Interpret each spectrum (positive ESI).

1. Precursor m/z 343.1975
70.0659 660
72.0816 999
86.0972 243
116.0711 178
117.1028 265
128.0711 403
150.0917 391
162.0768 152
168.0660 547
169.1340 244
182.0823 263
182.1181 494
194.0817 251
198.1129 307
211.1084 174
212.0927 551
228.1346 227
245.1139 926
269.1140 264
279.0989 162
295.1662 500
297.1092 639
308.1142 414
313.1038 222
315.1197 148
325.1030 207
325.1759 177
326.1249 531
Fragments with one fitting formula: 168.0660 C8H10NO3+, 72.0816 C4H10N+, 70.0659 C4H8N+. Tentative formulas, best first: C15H27N4O5+, score 0.32. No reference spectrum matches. Retention time: 326 s.

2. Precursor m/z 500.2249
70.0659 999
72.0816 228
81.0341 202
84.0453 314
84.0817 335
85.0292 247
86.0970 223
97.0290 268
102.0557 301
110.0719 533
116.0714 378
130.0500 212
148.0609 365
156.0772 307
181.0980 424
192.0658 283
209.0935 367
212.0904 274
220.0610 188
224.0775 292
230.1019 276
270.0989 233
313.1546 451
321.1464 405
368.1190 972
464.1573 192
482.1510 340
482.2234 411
Fragments with one fitting formula: 116.0714 C5H10NO2+, 110.0719 C5H8N3+, 70.0659 C4H8N+. No formula scored well. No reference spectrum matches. Retention time: 328 s.

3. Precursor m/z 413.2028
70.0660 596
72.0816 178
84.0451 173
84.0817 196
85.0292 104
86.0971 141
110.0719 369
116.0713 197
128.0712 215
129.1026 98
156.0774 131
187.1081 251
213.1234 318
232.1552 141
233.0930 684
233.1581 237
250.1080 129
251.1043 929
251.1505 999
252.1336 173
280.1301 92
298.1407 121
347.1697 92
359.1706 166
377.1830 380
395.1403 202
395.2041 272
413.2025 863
Neutral losses: 2 H2O to 377.1830, C6H10O5 to 251.1505. Fragments with one fitting formula: 128.0712 C6H10NO2+, 110.0719 C5H8N3+, 70.0660 C4H8N+. Tentative formulas, best first: C18H29N4O7+, score 0.13. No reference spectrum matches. Retention time: 328 s.

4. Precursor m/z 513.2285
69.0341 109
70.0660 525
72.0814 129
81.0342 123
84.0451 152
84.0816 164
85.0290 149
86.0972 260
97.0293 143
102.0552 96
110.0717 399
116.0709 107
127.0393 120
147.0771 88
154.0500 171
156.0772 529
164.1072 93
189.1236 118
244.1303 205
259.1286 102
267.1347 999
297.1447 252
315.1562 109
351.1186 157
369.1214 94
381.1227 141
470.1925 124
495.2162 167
Neutral losses: C12H20O10 to 189.1236. Fragments with one fitting formula: 156.0772 C6H10N3O2+, 110.0717 C5H8N3+, 70.0660 C4H8N+. No formula scored well. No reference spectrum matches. Retention time: 326 s.

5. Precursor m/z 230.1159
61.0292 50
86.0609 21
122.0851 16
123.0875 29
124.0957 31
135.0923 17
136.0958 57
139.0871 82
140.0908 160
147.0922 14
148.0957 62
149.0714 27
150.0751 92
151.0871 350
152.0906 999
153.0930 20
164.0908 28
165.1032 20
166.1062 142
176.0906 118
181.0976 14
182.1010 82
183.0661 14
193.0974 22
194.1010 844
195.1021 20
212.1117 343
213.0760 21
Fragments with one fitting formula: 151.0871 C8H11N2O+, 139.0871 C7H11N2O+, 61.0292 C2H5O2+. No formula scored well. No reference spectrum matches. Retention time: 327 s.

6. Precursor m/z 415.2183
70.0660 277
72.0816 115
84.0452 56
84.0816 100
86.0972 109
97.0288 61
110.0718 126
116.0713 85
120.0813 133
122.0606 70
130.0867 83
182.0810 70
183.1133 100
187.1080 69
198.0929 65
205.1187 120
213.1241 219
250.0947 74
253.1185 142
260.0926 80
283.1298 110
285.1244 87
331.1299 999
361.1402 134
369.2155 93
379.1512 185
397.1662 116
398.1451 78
Fragments with one fitting formula: 120.0813 C8H10N+, 110.0718 C5H8N3+, 70.0660 C4H8N+. No formula scored well. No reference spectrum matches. Retention time: 326 s.

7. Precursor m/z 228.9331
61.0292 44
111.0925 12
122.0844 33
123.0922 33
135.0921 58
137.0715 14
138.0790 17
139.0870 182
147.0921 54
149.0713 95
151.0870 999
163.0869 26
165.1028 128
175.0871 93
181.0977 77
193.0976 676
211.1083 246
No formula scored well. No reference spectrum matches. Retention time: 326 s.

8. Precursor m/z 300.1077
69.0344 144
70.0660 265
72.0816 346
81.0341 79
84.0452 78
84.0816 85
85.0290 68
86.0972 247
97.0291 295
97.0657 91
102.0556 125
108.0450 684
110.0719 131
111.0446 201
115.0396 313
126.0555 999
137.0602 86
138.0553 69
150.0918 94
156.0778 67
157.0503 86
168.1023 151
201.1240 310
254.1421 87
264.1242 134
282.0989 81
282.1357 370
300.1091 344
Neutral losses: C8H13NO5 to 97.0291. Likely formula C13H17NO7 ([M+H]+, ion C13H18NO7+). Retention time: 327 s.

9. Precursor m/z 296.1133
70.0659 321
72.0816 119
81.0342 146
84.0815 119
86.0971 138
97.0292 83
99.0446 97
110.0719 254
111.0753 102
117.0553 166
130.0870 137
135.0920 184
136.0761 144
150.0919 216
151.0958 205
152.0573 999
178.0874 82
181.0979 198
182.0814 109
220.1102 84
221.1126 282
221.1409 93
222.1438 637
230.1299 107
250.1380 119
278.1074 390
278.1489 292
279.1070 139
Ion formula probably C14H18NO6+. A better scan would help confirm this. Retention time: 326 s.

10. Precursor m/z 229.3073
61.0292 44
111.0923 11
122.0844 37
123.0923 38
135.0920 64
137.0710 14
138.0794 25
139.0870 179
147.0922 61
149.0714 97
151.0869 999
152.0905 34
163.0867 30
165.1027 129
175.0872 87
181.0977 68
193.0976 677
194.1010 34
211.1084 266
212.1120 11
No formula scored well. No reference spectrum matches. Retention time: 326 s.

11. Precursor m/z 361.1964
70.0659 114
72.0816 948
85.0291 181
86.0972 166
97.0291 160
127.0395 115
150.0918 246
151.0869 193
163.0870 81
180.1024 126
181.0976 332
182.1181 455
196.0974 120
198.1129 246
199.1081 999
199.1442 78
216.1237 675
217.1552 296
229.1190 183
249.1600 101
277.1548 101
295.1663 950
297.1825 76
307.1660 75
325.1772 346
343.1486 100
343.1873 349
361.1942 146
Neutral losses: H2O to 343.1873, 2 H2O to 325.1772. Main product ions: 295.1663 C15H23N2O4+, 199.1081 C9H15N2O3+, 72.0816 C4H10N+. Ion formula probably C16H29N2O7+. Retention time: 328 s.

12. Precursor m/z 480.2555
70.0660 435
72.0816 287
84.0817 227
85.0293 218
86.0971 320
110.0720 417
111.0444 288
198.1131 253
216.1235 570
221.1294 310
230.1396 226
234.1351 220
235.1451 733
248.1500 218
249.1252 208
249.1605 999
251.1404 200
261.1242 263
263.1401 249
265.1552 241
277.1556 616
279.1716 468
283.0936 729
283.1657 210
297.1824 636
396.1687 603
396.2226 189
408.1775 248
Fragments with one fitting formula: 110.0720 C5H8N3+, 86.0971 C5H12N+, 70.0660 C4H8N+. No formula scored well. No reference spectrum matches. Retention time: 328 s.

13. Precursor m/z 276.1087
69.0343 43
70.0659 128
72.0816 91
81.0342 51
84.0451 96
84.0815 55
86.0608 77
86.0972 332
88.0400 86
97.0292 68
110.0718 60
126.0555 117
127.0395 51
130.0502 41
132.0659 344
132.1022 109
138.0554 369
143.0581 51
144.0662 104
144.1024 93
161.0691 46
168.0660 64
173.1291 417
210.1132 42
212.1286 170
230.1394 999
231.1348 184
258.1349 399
Neutral losses: C5H8O4 to 144.0662. Ion formula probably C11H18NO7+. Another ion of the same compound would help confirm this. Retention time: 327 s.

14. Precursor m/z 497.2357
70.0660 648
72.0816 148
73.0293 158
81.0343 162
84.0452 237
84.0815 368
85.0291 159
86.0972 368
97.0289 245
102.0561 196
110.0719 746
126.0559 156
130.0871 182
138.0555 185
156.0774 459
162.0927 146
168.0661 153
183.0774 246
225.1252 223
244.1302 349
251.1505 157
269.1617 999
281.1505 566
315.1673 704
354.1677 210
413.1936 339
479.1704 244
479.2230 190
Fragments with one fitting formula: 156.0774 C6H10N3O2+, 110.0719 C5H8N3+, 70.0660 C4H8N+. Tentative formulas, best first: C21H33N6O8+, score 0.14. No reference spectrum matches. Retention time: 327 s.

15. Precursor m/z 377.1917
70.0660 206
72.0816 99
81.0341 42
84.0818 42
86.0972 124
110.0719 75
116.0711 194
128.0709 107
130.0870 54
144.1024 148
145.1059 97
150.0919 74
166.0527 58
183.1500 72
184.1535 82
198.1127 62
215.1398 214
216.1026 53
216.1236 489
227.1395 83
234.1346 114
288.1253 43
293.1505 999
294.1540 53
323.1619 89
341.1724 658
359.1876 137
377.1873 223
Neutral losses: 2 H2O to 341.1724, C6H10O5 to 215.1398. Fragment formulas: 341.1724 C16H25N2O6+, 293.1505 C15H21N2O4+. Likely formula C16H28N2O8 ([M+H]+, ion C16H29N2O8+). Likely class: Carboxylic acids and derivatives. Retention time: 328 s.
Chance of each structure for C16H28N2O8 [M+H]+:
- CC(C)C(NCC(=O)C(O)C(O)C(O)CO)C(=O)N1CCCC1C(=O)O (in silico), p=9%
- CC(C)C(NCC1(O)OC(CO)C(O)C1O)C(=O)N1CCCC1C(=O)O (in silico), p=5%
- something else, p=86%

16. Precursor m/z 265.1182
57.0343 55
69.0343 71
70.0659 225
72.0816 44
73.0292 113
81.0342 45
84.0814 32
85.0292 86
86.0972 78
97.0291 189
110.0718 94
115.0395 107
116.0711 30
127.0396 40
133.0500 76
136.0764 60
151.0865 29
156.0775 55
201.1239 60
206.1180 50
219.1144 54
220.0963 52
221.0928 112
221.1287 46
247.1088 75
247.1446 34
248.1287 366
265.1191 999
Neutral losses: H2O to 247.1088, CO2 to 221.1287, CH2O2 to 219.1144, C5H7NO3 to 136.0764. Peaks explained: 221.0928 C11H13N2O3+, 115.0395 C5H7O3+, 97.0291 C5H5O2+, 85.0292 C4H5O2+, 73.0292 C3H5O2+, 70.0659 C4H8N+. Ion formula C13H17N2O4+; adduct and structure open. Retention time: 327 s.

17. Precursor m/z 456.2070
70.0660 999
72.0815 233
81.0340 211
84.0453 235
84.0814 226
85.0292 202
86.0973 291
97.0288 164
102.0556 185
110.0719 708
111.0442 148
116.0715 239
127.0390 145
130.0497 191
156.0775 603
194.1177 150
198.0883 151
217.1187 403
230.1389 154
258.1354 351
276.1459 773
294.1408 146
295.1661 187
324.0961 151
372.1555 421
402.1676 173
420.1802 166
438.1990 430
Neutral losses: H2O to 438.1990, C6H12O6 to 276.1459. Fragments with one fitting formula: 156.0775 C6H10N3O2+, 110.0719 C5H8N3+, 70.0660 C4H8N+. No formula scored well. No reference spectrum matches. Retention time: 327 s.

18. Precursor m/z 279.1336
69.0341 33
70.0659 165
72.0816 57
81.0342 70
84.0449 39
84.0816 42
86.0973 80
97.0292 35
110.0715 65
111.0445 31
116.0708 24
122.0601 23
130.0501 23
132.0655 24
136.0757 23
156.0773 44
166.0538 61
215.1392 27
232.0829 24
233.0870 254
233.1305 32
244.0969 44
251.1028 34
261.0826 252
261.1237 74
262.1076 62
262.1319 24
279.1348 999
Neutral losses: NH3 to 262.1076, H2O to 261.1237, C2H4 to 251.1028, H2O + NH3 to 244.0969. Ion formula probably C14H19N2O4+. Another ion of the same compound would help confirm this. Retention time: 326 s.

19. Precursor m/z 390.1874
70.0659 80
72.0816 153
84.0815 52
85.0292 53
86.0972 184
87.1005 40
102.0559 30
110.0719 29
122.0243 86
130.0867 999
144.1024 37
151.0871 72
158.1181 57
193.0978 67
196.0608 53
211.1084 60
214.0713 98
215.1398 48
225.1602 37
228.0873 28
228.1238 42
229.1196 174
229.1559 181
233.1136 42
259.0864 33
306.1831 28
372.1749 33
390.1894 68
Fragment formulas: 229.1559 C11H21N2O3+, 229.1196 C10H17N2O4+, 214.0713 C9H12NO5+, 130.0867 C6H12NO2+, 86.0972 C5H12N+, 72.0816 C4H10N+. Ion formula probably C16H28N3O8+. Retention time: 327 s.

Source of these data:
Source given for the study: cereal vinegar sediment (food)
Mass spectrometer: Q Exactive HF-X
Study design: Untargeted LC-MS/MS profiling of the metabolite composition of cereal vinegar sediment, a precipitate from traditional grain vinegar. Runs are replicate extracts of the same sediment in positive mode; the hepatoprotective mouse study is not part of these runs.
Sample: method: positive mode, HSS T3, Q Exactive HF-X; extract: 80% methanol; material: cereal vinegar sediment
Dataset: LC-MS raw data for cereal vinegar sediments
